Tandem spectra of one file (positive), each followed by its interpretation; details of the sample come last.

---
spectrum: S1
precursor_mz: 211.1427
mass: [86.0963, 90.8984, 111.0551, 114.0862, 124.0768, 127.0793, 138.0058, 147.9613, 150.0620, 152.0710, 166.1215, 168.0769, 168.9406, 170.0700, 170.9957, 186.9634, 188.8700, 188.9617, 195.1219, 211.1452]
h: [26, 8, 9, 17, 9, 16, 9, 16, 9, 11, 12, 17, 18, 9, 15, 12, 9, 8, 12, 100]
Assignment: Composition C11H19N2O2+; not identified further. A better scan would help confirm this. Eluted at 11.6 min.

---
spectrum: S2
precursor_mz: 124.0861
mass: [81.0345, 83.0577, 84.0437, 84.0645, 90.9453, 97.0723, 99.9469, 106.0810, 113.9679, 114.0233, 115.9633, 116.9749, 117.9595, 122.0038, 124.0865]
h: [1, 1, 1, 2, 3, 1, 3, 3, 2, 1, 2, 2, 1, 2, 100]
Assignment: Tentative composition C6H10N3+. A better scan would help confirm this. Eluted at 11.6 min.

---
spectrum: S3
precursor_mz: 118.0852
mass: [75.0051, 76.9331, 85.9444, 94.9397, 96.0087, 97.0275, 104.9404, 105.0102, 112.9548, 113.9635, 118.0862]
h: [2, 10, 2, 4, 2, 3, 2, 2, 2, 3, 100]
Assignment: Tentative composition C5H12NO2+. Eluted at 11.6 min.

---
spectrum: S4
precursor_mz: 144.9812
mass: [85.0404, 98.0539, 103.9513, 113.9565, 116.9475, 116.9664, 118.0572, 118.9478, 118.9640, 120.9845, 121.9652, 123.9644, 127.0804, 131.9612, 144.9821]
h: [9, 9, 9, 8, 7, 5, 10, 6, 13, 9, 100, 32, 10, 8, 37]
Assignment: Reads as inorganic or metal-containing ion. A better scan would help confirm this. Eluted at 11.7 min.

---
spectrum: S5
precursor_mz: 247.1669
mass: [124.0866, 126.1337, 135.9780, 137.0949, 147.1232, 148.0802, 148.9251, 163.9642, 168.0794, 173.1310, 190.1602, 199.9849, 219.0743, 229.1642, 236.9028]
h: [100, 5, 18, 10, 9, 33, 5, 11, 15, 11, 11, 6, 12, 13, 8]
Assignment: Tentative composition C12H19N6+. A better scan would help confirm this. Much of the strong signal is not assigned to this ion. Eluted at 11.8 min.

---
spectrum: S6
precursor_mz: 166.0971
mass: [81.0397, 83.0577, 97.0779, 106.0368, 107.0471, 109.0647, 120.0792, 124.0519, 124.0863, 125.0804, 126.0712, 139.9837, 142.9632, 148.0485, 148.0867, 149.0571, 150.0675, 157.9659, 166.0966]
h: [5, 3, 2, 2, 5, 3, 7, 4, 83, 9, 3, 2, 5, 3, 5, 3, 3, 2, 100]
ion: [null, null, null, null, null, null, null, "C5H6N3O+", "C6H10N3+", null, null, null, null, null, "C8H10N3+", null, null, null, "C8H12N3O+ (precursor)"]
Assignment: Tentative composition C8H12N3O+. Eluted at 11.9 min.

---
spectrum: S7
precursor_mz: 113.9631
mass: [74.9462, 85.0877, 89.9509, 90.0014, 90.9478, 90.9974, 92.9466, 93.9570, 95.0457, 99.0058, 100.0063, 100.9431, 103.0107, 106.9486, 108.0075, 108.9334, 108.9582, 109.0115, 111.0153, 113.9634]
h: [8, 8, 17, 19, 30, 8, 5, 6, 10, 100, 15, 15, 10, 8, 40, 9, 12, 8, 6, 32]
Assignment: Reads as iron adduct ion (FeC2H4NO+). Eluted at 12.2 min.

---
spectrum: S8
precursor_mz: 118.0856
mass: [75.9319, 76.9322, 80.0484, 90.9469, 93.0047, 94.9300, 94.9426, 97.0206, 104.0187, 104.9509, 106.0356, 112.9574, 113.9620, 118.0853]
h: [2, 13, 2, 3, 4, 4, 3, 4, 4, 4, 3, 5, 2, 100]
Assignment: Composition C5H12NO2+; not identified further. A better scan would help confirm this. Eluted at 12.3 min.

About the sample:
Acquired on: maXis 4G
Sample metadata: run type: blank
Project: AMG Bloom Attack
Repository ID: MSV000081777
